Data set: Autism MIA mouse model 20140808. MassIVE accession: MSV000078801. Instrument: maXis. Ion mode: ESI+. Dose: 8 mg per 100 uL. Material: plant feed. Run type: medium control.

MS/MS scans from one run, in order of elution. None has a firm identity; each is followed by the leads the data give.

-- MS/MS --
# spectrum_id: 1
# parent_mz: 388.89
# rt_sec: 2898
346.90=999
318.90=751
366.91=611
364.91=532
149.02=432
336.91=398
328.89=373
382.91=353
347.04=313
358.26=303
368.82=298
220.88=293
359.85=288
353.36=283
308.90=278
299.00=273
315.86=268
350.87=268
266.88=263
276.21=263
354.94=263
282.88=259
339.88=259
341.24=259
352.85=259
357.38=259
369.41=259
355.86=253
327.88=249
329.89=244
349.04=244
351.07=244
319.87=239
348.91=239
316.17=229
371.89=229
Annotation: Reads as inorganic or metal-containing ion. (p = 0.65)

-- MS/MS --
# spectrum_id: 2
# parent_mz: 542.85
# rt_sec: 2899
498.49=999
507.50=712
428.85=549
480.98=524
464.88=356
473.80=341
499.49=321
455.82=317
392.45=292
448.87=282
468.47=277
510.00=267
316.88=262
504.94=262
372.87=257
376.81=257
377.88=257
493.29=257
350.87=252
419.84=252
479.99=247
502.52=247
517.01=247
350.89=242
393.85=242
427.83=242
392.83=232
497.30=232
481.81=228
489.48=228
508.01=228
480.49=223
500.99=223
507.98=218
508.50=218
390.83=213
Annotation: Reads as inorganic or metal-containing ion. (p = 0.65)

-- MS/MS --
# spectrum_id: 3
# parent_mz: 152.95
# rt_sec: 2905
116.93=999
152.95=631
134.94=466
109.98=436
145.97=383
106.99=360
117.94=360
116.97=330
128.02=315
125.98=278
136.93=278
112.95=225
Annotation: Reads as inorganic or metal-containing ion. (p = 0.65)

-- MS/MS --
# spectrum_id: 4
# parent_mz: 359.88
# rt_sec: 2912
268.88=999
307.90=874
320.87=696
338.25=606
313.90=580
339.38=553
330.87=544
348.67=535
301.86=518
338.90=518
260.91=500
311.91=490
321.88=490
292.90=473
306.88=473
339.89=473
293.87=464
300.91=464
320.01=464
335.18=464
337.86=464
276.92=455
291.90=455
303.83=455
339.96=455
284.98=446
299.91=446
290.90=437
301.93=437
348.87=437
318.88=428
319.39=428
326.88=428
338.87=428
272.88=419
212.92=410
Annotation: Reads as inorganic or metal-containing ion. (p = 0.65)

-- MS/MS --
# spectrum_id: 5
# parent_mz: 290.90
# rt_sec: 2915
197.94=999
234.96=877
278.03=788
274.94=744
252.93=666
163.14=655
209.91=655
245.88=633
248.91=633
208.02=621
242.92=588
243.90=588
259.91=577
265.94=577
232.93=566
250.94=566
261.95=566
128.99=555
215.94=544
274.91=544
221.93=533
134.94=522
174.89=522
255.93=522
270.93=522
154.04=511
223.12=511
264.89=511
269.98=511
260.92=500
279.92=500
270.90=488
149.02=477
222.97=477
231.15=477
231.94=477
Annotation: Reads as inorganic or metal-containing ion. (p = 0.65)

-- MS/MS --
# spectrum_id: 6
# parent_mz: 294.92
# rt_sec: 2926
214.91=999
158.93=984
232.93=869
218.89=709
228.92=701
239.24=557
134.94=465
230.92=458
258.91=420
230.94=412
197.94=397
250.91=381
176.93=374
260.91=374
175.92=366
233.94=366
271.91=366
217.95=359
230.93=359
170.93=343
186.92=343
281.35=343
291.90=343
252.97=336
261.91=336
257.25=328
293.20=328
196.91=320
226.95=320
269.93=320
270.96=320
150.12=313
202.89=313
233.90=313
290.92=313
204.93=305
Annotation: Reads as inorganic or metal-containing ion. (p = 0.65)

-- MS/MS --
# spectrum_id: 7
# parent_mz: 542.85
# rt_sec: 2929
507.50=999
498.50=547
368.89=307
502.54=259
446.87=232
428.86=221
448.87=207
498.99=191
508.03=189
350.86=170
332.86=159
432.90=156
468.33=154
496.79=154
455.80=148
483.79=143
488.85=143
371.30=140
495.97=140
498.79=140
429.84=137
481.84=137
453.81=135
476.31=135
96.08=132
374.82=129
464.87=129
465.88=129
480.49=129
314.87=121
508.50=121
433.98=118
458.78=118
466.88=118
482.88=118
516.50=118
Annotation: Reads as inorganic or metal-containing ion. (p = 0.65)

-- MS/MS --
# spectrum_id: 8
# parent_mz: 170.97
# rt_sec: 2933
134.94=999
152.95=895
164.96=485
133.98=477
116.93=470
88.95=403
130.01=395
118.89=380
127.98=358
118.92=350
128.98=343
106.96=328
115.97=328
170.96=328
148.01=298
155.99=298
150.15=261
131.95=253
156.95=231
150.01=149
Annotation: Reads as inorganic or metal-containing ion. (p = 0.65)

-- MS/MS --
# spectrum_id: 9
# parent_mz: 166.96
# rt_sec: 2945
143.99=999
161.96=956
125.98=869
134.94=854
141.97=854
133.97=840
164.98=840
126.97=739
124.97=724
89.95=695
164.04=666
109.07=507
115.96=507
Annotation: Reads as inorganic or metal-containing ion. (p = 0.65)

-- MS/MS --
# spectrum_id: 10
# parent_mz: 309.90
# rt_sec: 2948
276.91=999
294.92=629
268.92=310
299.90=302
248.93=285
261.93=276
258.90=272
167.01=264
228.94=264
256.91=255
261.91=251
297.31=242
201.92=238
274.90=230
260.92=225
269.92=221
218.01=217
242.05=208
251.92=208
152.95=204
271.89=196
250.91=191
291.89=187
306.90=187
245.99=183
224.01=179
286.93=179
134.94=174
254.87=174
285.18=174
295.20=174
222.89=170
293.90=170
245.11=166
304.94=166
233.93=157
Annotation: Reads as inorganic or metal-containing ion. (p = 0.65)

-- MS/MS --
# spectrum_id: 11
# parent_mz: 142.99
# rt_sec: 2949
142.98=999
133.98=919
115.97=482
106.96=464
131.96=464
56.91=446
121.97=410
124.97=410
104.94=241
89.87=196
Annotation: Reads as inorganic or metal-containing ion. (p = 0.65)

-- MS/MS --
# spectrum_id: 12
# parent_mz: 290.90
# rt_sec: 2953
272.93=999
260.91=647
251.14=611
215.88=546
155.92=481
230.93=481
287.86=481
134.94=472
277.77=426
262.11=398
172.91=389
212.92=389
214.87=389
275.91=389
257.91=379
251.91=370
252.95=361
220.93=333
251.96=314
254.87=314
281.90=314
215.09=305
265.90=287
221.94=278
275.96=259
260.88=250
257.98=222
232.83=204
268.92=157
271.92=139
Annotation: Reads as inorganic or metal-containing ion. (p = 0.65)

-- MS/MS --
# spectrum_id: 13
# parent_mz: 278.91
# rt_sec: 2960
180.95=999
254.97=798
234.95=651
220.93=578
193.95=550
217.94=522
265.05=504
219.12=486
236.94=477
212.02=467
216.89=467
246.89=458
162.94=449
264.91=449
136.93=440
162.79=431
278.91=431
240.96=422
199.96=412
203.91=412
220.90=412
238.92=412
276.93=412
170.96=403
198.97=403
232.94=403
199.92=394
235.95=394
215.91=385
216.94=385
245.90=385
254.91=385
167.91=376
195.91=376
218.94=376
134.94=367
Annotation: Reads as inorganic or metal-containing ion. (p = 0.65)

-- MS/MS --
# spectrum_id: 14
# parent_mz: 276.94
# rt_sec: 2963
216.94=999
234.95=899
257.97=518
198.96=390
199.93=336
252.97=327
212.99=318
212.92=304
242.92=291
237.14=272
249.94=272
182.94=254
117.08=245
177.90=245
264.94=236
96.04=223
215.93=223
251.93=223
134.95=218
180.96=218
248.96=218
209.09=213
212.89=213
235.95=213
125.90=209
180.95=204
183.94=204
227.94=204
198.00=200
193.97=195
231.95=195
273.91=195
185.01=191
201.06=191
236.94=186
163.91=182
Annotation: Reads as inorganic or metal-containing ion. (p = 0.65)

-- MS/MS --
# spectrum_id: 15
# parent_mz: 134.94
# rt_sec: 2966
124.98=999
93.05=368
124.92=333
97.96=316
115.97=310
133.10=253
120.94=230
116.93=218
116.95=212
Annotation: Reads as inorganic or metal-containing ion. (p = 0.65)

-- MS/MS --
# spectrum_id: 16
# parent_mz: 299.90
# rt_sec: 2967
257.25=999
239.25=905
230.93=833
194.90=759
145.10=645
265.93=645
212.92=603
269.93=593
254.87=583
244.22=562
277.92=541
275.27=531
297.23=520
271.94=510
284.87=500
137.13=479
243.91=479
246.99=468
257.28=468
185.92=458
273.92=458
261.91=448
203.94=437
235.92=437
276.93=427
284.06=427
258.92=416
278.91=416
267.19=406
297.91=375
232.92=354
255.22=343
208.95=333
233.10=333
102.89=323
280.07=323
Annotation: Reads as inorganic or metal-containing ion. (p = 0.65)
